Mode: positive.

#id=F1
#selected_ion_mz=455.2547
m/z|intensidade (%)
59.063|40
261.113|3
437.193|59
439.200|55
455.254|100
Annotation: Ion formula C26H35N2O5+; adduct and structure open. This ion alone may not settle the call. RT 0.9 min.

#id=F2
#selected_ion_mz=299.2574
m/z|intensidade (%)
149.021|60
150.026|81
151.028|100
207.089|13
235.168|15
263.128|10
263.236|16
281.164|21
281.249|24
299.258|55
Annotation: Best ion formula, uncertain: C18H35O3+. A better scan would help confirm this. Some main peaks are unassigned, so the spectrum may be mixed. RT 1.1 min.

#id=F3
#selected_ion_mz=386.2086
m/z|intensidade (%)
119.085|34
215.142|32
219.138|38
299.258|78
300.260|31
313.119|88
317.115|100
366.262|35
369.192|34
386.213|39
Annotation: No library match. No confident formula. Fragments with one fitting formula: 119.085 C9H11+. RT 1.1 min.

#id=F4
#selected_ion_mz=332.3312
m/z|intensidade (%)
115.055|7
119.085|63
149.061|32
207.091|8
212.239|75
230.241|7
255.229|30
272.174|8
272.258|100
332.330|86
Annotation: Ion formula C23H42N+; adduct and structure open. RT 1.2 min.

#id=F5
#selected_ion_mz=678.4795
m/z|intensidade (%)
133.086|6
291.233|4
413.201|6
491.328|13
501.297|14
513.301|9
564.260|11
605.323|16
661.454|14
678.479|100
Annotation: Main product ions: 661.454 C35H65O11+, 413.201 C17H33O11+, 291.233 C19H31O2+, 133.086 C6H13O3+. C35H68NO11+; most likely C35H64O11 as [M+NH4]+. No structure assigned. RT 1.3 min.

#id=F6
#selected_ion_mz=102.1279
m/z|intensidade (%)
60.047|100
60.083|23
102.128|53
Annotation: Best ion formula, uncertain: C6H16N+. Some main peaks are unassigned, so the spectrum may be mixed. RT 1.3 min.

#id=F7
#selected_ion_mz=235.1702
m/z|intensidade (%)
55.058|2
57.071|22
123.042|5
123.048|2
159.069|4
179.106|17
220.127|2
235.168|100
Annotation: Ion formula C15H23O2+; adduct and structure open. A better scan would help confirm this. RT 1.3 min.

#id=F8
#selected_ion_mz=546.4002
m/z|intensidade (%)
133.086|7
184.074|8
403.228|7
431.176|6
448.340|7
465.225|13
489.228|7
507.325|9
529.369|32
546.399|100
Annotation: Best ion formula, uncertain: C29H56NO8+. A better scan would help confirm this. RT 1.3 min.

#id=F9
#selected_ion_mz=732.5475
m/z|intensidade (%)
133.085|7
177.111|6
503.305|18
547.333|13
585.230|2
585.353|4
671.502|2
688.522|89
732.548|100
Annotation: Best ion formula, uncertain: C36H78NO13+. A better scan would help confirm this. RT 1.4 min.

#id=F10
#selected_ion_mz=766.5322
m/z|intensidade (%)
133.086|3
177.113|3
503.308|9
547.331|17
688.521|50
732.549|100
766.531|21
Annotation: Best ion formula, uncertain: C39H76NO13+. A better scan would help confirm this. Some main peaks are unassigned, so the spectrum may be mixed. RT 1.4 min.

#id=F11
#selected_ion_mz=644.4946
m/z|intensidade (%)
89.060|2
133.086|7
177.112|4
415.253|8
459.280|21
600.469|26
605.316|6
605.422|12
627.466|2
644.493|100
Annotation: Fragment formulas: 627.466 C32H67O11+, 459.280 C20H43O11+, 415.253 C18H39O10+, 177.112 C8H17O4+, 133.086 C6H13O3+, 89.060 C4H9O2+. C32H70NO11+; most likely C32H66O11 as [M+NH4]+. No structure assigned. RT 1.4 min.

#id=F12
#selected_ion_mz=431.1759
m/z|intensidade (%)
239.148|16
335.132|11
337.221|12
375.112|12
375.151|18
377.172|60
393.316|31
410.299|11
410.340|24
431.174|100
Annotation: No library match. No confident formula. Neutral losses: C4H8 to 375.112. RT 1.5 min.

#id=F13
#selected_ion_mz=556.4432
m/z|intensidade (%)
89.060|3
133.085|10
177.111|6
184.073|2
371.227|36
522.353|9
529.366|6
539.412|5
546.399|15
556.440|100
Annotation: Main product ions: 539.412 C28H59O9+, 371.227 C16H35O9+, 177.111 C8H17O4+, 133.085 C6H13O3+, 89.060 C4H9O2+. [M+NH4]+ of C28H58O9; a weak lead is Octaethylene glycol monododecyl ether, CCCCCCCCCCCCOCCOCCOCCOCCOCCOCCOCCOCCO or something close to it. RT 1.5 min.
Possible structures for C28H58O9 [M+NH4]+ (probability): Octaethylene glycol monododecyl ether, CCCCCCCCCCCCOCCOCCOCCOCCOCCOCCOCCOCCO, p=0.68 | none of these, p=0.32

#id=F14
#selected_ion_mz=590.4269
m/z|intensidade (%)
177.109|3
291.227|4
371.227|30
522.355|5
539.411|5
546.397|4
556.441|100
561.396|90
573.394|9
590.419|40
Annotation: Best ion formula, uncertain: C31H60NO9+. A better scan would help confirm this. RT 1.5 min.

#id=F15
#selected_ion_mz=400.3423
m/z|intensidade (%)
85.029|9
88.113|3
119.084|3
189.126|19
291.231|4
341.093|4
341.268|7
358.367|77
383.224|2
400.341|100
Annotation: Best ion formula, uncertain: C23H46NO4+. A better scan would help confirm this. RT 1.5 min.

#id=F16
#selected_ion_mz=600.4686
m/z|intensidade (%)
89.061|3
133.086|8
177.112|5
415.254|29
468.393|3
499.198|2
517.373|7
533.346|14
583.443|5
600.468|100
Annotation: [M+NH4]+ of C30H62O10; a weak lead is Polidocanol, CCCCCCCCCCCCOCCOCCOCCOCCOCCOCCOCCOCCOCCO or something close to it. RT 1.6 min.
Possible structures for C30H62O10 [M+NH4]+ (probability): Polidocanol, CCCCCCCCCCCCOCCOCCOCCOCCOCCOCCOCCOCCOCCO, p=0.57 | CCCCCCCCCCC(C)OCCOCCOCCOCCOCCOCCOCCOCCOCCO (in silico), p=0.04 | none of these, p=0.39

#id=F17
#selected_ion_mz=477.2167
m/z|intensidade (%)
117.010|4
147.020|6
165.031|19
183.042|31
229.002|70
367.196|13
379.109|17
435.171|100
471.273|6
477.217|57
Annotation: Fragment formulas: 435.171 C19H33O7P2+, 229.002 C5H11O6P2+. Best ion formula, uncertain: C22H39O7P2+. RT 1.7 min.

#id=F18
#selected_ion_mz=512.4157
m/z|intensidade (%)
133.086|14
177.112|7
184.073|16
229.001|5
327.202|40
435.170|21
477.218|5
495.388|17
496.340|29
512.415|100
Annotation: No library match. No confident formula. Neutral losses: NH3 to 495.388. RT 1.7 min.

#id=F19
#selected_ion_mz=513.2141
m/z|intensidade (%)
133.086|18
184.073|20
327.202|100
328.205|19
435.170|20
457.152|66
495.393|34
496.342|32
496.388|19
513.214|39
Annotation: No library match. No confident formula. Neutral losses: C4H8 to 457.152. Fragments with one fitting formula: 133.086 C6H13O3+. Often a marker: 133.086 (polyethylene glycol unit); isomers are possible. RT 1.7 min.

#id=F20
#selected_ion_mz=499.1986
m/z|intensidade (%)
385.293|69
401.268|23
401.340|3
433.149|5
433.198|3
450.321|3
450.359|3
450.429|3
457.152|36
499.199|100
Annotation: Best ion formula, uncertain: C22H38NaO7P2+. This ion alone may not settle the call. RT 1.8 min.

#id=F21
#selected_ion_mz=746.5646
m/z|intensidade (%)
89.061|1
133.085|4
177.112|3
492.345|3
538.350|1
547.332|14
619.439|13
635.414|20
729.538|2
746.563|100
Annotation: Peaks explained: 729.538 C37H77O13+, 547.332 C24H51O13+, 177.112 C8H17O4+, 133.085 C6H13O3+, 89.061 C4H9O2+. Best ion formula, uncertain: C37H80NO13+. RT 1.8 min.

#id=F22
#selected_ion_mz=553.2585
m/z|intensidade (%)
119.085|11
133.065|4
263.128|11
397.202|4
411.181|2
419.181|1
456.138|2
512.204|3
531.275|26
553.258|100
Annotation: Best ion formula, uncertain: C33H38NaO6+. This ion alone may not settle the call. RT 2.1 min.

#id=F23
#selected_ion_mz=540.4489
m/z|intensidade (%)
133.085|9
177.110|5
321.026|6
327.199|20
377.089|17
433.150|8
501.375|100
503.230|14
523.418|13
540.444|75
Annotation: Fragments: 523.418 C28H59O8+, 327.199 C14H31O8+. Best ion formula, uncertain: C28H62NO8+. Some main peaks are unassigned, so the spectrum may be mixed. RT 2.5 min.

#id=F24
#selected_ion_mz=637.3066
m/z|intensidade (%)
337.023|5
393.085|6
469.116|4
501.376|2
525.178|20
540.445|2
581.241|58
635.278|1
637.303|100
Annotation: Best ion formula, uncertain: C33H51O8P2+. This ion alone may not settle the call. RT 2.5 min.

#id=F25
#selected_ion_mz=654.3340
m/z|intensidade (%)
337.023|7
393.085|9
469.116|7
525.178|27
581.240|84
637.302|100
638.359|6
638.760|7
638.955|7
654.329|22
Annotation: [M+NH4]+ of C33H50O8P2; best candidate, uncertain: CC(C)(C)c1ccc(OP2(=O)OCC3(CO2)COP(=O)(Oc2ccc(C(C)(C)C)cc2C(C)(C)C)OC3)c(C(C)(C)C)c1. RT 2.5 min.
Possible structures for C33H50O8P2 [M+NH4]+ (probability): CC(C)(C)c1ccc(OP2(=O)OCC3(CO2)COP(=O)(Oc2ccc(C(C)(C)C)cc2C(C)(C)C)OC3)c(C(C)(C)C)c1, p=0.63 | none of these, p=0.37

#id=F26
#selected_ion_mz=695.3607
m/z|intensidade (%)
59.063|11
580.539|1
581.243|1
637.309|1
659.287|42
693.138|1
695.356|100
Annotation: Best ion formula, uncertain: C35H57N2O8P2+. This ion alone may not settle the call. RT 2.5 min.

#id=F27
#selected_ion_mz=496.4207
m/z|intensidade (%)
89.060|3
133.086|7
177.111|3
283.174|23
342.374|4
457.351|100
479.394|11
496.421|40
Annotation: Fragments: 479.394 C26H55O7+, 342.374 C22H48NO+, 283.174 C12H27O7+. C26H58NO7+; most likely C26H54O7 as [M+NH4]+. No structure assigned. Some main peaks are unassigned, so the spectrum may be mixed. RT 2.5 min.

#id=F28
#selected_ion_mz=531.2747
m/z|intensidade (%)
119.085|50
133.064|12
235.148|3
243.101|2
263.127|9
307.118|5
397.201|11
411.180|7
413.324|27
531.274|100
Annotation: Best ion formula, uncertain: C33H39O6+. This ion alone may not settle the call. RT 2.6 min.

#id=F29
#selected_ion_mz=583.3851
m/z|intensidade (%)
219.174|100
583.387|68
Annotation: Best ion formula, uncertain: C33H51N4O5+. RT 2.6 min.
Possible structures for C33H47N3O5 [M+NH4]+ (probability): CC(C)(C)c1cc(Cn2c(=O)[nH]c(=O)n(Cc3cc(C(C)(C)C)c(O)c(C(C)(C)C)c3)c2=O)cc(C(C)(C)C)c1O, p=0.46 | none of these, p=0.54

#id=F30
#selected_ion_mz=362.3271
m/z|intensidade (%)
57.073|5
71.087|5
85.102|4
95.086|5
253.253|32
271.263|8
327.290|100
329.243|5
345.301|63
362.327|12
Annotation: Main product ions: 345.301 C20H41O4+, 327.290 C20H39O3+. Likely the lipid MG 17:0 (C20H40O4, [M+NH4]+). RT 3.2 min.

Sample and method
Organism: Mus musculus
Sample: method: QTOF positive mode; time: 1 year old; sex: male; material: retinal tissue
Dataset: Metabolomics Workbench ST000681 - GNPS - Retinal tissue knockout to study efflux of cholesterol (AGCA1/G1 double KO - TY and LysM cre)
